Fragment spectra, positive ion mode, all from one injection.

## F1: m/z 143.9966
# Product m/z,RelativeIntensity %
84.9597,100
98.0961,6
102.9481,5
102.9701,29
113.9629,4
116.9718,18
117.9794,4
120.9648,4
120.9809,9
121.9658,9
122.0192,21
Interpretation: Reads as inorganic or metal-containing ion. Retention 12.4 min.

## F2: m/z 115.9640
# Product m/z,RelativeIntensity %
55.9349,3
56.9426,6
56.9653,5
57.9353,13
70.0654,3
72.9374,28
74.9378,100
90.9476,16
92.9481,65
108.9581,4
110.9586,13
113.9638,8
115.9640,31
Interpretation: Reads as inorganic or metal-containing ion. Retention 12.3 min.

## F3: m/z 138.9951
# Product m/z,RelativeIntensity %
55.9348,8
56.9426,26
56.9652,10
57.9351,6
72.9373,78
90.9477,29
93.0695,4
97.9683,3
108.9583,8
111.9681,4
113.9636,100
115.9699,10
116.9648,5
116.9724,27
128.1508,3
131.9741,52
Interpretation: Reads as inorganic or metal-containing ion. Retention 12.4 min.

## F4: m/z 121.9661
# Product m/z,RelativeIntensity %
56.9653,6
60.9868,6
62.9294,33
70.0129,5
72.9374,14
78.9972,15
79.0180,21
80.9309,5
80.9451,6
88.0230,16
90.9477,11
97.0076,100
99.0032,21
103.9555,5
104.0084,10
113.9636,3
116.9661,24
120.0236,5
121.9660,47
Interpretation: Reads as inorganic or metal-containing ion. A better scan would help confirm this. Retention 12.3 min.

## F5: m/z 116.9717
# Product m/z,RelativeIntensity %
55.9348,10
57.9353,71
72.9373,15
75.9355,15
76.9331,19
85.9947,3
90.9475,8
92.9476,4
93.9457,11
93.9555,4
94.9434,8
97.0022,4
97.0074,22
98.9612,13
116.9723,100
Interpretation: Reads as inorganic or metal-containing ion. Retention 12.4 min.

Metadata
Source given for the study: environmental samples
Mass spectrometer: Q Exactive
Preparation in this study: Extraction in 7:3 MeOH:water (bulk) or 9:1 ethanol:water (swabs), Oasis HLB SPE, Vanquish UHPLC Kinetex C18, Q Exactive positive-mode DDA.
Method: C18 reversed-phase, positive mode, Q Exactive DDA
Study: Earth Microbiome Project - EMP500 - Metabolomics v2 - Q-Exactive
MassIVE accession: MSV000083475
